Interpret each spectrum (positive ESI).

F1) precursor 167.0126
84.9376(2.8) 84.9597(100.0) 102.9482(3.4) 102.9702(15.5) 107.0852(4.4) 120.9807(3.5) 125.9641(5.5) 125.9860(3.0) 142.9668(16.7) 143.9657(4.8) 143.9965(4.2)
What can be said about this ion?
Likely inorganic or metal-containing ion. tR 4.8 min.

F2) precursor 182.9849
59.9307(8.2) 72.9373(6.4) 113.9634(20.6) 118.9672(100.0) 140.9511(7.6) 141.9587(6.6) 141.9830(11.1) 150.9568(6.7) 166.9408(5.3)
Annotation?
Likely inorganic or metal-containing ion. tR 4.5 min.

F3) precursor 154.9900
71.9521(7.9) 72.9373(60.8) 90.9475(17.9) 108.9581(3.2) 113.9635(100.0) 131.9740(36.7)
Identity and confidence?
Likely inorganic or metal-containing ion. tR 4.4 min.

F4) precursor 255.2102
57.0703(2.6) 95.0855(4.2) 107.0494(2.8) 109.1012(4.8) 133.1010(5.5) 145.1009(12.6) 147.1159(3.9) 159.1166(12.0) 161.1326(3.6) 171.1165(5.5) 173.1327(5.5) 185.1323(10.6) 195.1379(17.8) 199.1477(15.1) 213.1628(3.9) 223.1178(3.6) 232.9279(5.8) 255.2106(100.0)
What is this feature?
Composition C19H27+; not identified further. tR 4.8 min.
Peaks: m/z 255.2106 precursor; m/z 213.1628 C16H21+ (C3H6 lost); m/z 199.1477 C15H19+ (C4H8 lost); m/z 185.1323 C14H17+ (C5H10 lost); m/z 173.1327 C13H17+ (C6H10 lost); m/z 171.1165 C13H15+ (C6H12 lost); m/z 161.1326 C12H17+ (C7H10 lost); m/z 159.1166 C12H15+ (C7H12 lost); m/z 147.1159 C11H15+; m/z 145.1009 C11H13+; m/z 133.1010 C10H13+; m/z 109.1012 C8H13+; m/z 95.0855 C7H11+; m/z 57.0703 C4H9+

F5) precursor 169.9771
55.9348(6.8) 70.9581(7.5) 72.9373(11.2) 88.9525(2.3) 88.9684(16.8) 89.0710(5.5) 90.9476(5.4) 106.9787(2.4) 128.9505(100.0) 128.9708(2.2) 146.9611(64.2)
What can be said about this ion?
Likely inorganic or metal-containing ion. tR 4.8 min.

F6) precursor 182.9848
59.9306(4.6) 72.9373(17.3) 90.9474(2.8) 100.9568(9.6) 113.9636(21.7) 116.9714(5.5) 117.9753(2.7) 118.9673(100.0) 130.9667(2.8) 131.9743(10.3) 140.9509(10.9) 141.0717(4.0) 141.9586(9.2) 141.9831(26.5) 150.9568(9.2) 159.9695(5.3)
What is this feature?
Likely inorganic or metal-containing ion. tR 5.2 min.

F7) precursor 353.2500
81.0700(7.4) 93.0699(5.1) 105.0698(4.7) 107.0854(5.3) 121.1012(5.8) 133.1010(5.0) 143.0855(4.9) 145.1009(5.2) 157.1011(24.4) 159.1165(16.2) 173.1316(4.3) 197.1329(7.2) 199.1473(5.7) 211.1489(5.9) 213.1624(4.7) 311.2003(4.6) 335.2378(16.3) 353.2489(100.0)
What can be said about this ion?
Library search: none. No confident formula. Fragments with one fitting formula: 145.1009 C11H13+, 143.0855 C11H11+, 133.1010 C10H13+, 121.1012 C9H13+, 107.0854 C8H11+, 105.0698 C8H9+, 93.0699 C7H9+, 81.0700 C6H9+. tR 4.4 min.

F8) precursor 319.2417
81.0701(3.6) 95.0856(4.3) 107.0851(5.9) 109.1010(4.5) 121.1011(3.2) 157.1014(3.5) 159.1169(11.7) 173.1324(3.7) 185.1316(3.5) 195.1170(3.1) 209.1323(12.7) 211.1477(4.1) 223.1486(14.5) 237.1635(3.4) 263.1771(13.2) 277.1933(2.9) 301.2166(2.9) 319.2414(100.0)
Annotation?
Tentative composition C24H31+. This scan alone may not settle the call. tR 4.4 min.
Peaks: m/z 319.2414 precursor; m/z 237.1635 C18H21+ (C6H10 lost); m/z 223.1486 C17H19+ (C7H12 lost); m/z 211.1477 C16H19+; m/z 209.1323 C16H17+; m/z 195.1170 C15H15+; m/z 185.1316 C14H17+; m/z 173.1324 C13H17+; m/z 159.1169 C12H15+; m/z 157.1014 C12H13+; m/z 121.1011 C9H13+; m/z 109.1010 C8H13+; m/z 107.0851 C8H11+; m/z 95.0856 C7H11+; m/z 81.0701 C6H9+

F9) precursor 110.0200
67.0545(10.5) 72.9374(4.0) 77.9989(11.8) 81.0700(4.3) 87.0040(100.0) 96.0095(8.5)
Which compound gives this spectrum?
Probably not a sample metabolite as such: magnesium adduct ion, MgC2H4N3O+. This scan alone may not settle the call. tR 4.8 min.

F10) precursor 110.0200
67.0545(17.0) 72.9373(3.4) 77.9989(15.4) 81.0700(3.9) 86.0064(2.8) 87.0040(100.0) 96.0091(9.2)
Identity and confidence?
Probably not a sample metabolite as such: magnesium adduct ion, MgC2H4N3O+. This scan alone may not settle the call. tR 5.2 min.

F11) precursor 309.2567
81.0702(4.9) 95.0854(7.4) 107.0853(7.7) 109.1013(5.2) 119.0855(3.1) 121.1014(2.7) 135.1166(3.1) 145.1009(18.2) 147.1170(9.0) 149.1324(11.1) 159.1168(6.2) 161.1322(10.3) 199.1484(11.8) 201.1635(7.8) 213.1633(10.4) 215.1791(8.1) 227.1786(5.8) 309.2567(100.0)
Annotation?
Composition C23H33+; not identified further. This scan alone may not settle the call. tR 5.2 min.
Peaks: m/z 309.2567 precursor; m/z 227.1786 C17H23+ (C6H10 lost); m/z 215.1791 C16H23+ (C7H10 lost); m/z 213.1633 C16H21+ (C7H12 lost); m/z 201.1635 C15H21+; m/z 199.1484 C15H19+; m/z 161.1322 C12H17+; m/z 159.1168 C12H15+; m/z 149.1324 C11H17+; m/z 147.1170 C11H15+; m/z 145.1009 C11H13+; m/z 135.1166 C10H15+; m/z 121.1014 C9H13+; m/z 119.0855 C9H11+; m/z 109.1013 C8H13+; m/z 107.0853 C8H11+; m/z 95.0854 C7H11+; m/z 81.0702 C6H9+

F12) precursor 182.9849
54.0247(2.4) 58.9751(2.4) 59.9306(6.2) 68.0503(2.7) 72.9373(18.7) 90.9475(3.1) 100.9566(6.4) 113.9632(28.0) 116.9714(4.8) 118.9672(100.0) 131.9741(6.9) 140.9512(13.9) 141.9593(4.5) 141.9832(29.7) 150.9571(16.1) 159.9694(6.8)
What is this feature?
Likely inorganic or metal-containing ion. tR 4.7 min.

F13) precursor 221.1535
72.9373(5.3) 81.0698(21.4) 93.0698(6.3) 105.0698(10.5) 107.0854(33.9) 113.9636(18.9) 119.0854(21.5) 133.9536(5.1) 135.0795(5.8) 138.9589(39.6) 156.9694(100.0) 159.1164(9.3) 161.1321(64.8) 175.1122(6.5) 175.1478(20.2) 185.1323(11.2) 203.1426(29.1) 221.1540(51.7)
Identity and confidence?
Likely formula C14H20O2 ([M+H]+, ion C14H21O2+). tR 5.4 min.
Chance of each structure for C14H20O2 [M+H]+: C=C1CCCC2(C)CC3OC(=O)CC3CC12, p=0.10; not listed, p=0.90
Peaks: m/z 221.1540 precursor; m/z 203.1426 C14H19O+ (H2O lost); m/z 185.1323 C14H17+ (2 H2O lost); m/z 175.1478 C13H19+ (CH2O2 lost); m/z 175.1122 C12H15O+ (C2H6O lost); m/z 161.1321 C12H17+ (C2H4O2 lost); m/z 159.1164 C12H15+ (C2H6O2 lost); m/z 135.0795 C9H11O+ (C5H10O lost); m/z 119.0854 C9H11+; m/z 107.0854 C8H11+; m/z 105.0698 C8H9+; m/z 93.0698 C7H9+; m/z 81.0698 C6H9+

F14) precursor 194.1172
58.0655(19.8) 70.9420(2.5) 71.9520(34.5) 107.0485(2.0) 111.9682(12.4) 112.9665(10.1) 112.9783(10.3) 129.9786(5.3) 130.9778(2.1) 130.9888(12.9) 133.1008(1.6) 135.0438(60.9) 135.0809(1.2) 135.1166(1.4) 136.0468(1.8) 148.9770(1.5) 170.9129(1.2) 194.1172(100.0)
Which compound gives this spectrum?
Likely formula C11H16NO2 ([M]+, ion C11H16NO2+). tR 4.4 min.
Chance of each structure for C11H16NO2 [M]+: (4-carboxyphenyl)methyl-trimethylazanium, C[N+](C)(C)Cc1ccc(C(=O)O)cc1, p=0.48; (3-carboxyphenyl)methyl-trimethylazanium, C[N+](C)(C)Cc1cccc(C(=O)O)c1, p=0.03; not listed, p=0.49
Peaks: m/z 194.1172 precursor; m/z 135.0438 C8H7O2+ (C3H9N lost); m/z 58.0655 C3H8N+

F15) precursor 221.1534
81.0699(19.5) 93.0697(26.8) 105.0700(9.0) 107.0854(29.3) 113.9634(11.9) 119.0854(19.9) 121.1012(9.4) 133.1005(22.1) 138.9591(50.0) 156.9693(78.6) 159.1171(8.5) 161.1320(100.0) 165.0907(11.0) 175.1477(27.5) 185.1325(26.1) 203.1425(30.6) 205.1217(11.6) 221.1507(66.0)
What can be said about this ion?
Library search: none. No confident formula. Mass differences fit H2O to 203.1425, 2 H2O to 185.1325, CH2O2 to 175.1477, C2H4O2 to 161.1320. Fragments with one fitting formula: 161.1320 C12H17+, 159.1171 C12H15+, 133.1005 C10H13+, 121.1012 C9H13+, 119.0854 C9H11+, 107.0854 C8H11+, 105.0700 C8H9+, 93.0697 C7H9+, 81.0699 C6H9+. tR 5.0 min.

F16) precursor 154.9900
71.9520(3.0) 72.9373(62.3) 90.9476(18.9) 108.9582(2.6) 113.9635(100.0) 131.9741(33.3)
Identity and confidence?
Likely inorganic or metal-containing ion. tR 4.8 min.

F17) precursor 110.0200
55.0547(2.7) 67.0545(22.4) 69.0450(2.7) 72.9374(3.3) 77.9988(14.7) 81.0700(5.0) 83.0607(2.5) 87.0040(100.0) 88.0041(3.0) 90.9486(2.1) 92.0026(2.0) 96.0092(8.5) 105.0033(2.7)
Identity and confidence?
Probably not a sample metabolite as such: magnesium adduct ion, MgC2H4N3O+. This scan alone may not settle the call. tR 4.5 min.

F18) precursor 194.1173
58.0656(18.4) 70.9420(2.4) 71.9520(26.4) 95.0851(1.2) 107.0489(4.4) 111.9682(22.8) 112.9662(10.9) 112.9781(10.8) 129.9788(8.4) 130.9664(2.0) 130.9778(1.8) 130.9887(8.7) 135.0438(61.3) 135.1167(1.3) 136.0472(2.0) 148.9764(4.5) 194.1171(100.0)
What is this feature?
Likely formula C11H16NO2 ([M]+, ion C11H16NO2+). tR 4.8 min.

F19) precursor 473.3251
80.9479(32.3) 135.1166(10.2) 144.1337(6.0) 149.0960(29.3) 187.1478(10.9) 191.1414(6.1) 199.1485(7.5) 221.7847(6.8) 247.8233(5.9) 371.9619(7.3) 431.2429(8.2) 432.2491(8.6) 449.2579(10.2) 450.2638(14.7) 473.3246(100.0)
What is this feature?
Composition C29H45O5+; not identified further. This scan alone may not settle the call. tR 5.2 min.

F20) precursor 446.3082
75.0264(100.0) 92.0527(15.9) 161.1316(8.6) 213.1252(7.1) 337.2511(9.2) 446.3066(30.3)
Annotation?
Tentative composition C27H44NO2S+. tR 4.9 min.
Chance of each structure for C27H45NO3S [M+H-H2O]+: CSCCNC(=O)CCC(C)C1CCC2C3C(=O)CC4CC(O)CCC4(C)C3CCC12C (in silico), p=0.14; not listed, p=0.86
Peaks: m/z 446.3066 precursor; m/z 337.2511 C24H33O+; m/z 161.1316 C12H17+; m/z 92.0527 C3H10NS+; m/z 75.0264 C3H7S+

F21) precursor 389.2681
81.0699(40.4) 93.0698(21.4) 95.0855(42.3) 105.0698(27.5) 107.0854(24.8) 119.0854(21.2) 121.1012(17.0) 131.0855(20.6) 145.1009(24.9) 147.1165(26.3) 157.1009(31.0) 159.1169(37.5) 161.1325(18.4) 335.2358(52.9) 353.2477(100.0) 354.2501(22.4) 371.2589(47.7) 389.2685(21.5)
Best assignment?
[M+H-2H2O]+ of C24H40O6; probably CC(CCC(=O)O)C1CCC2C3C(O)C(O)C4CC(O)CCC4(C)C3CC(O)C12C or a near isomer. tR 4.8 min.
Chance of each structure: 3beta,7alpha,12alpha-Trihydroxychol-5-en-24-oic Acid, CC(CCC(=O)O)C1CCC2C3C(O)C=C4CC(O)CCC4(C)C3CC(O)C12C as [M+H-H2O]+, p=0.11; CC(CCC(=O)O)C1CCC2C3C(O)C(O)C4CC(O)CCC4(C)C3CC(O)C12C as [M+H-2H2O]+, p=0.05; CC(CCC(=O)O)C1CCC2C3C(=O)C(O)C4CC(O)CCC4(C)C3CCC12C as [M+H-H2O]+, p=0.04; not listed, p=0.80
Peaks: m/z 389.2685 precursor; m/z 371.2589 C24H35O3+ (H2O lost); m/z 353.2477 C24H33O2+ (2 H2O lost); m/z 335.2358 C24H31O+ (3 H2O lost); m/z 161.1325 C12H17+; m/z 159.1169 C12H15+; m/z 157.1009 C12H13+; m/z 147.1165 C11H15+; m/z 145.1009 C11H13+; m/z 131.0855 C10H11+; m/z 121.1012 C9H13+; m/z 119.0854 C9H11+; m/z 107.0854 C8H11+; m/z 105.0698 C8H9+; m/z 95.0855 C7H11+; m/z 93.0698 C7H9+; m/z 81.0699 C6H9+

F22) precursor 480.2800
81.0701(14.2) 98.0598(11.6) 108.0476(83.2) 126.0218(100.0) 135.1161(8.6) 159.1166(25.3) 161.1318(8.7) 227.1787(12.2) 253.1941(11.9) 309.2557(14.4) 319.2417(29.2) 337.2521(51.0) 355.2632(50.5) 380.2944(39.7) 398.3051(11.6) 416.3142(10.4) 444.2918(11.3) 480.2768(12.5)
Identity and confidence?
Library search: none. No confident formula. Fragments with one fitting formula: 161.1318 C12H17+, 159.1166 C12H15+, 98.0598 C5H8NO+, 81.0701 C6H9+. tR 4.4 min.

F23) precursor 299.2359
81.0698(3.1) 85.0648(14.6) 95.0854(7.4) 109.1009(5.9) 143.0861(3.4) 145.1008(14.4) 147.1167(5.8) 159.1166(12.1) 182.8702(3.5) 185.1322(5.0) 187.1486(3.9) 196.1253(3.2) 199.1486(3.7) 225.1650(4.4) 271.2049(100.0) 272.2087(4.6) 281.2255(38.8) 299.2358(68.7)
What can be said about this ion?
Tentative composition C21H31O+. This scan alone may not settle the call. tR 4.6 min.
Peaks: m/z 299.2358 precursor; m/z 281.2255 C21H29+ (H2O lost); m/z 271.2049 C19H27O+ (C2H4 lost); m/z 185.1322 C14H17+; m/z 159.1166 C12H15+; m/z 147.1167 C11H15+; m/z 145.1008 C11H13+; m/z 109.1009 C8H13+; m/z 95.0854 C7H11+; m/z 85.0648 C5H9O+

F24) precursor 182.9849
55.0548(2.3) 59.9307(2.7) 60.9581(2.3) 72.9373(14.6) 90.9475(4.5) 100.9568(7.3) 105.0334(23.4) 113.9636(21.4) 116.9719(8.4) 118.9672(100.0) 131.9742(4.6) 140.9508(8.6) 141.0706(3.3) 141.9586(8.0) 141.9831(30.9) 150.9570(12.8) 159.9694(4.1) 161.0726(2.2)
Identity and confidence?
Likely inorganic or metal-containing ion. tR 5.4 min.

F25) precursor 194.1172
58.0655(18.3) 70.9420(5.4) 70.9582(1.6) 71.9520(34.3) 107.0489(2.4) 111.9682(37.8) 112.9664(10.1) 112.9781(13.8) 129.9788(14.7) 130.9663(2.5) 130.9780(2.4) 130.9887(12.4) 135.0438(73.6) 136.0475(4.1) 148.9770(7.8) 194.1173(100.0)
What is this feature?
Likely formula C11H16NO2 ([M]+, ion C11H16NO2+). tR 5.0 min.

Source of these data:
Organism: Rattus
Acquired on: Q Exactive
Preparation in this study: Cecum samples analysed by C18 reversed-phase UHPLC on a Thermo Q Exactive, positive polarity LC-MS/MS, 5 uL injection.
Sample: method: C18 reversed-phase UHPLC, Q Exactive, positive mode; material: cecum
Title: SEED - Rat Cecum
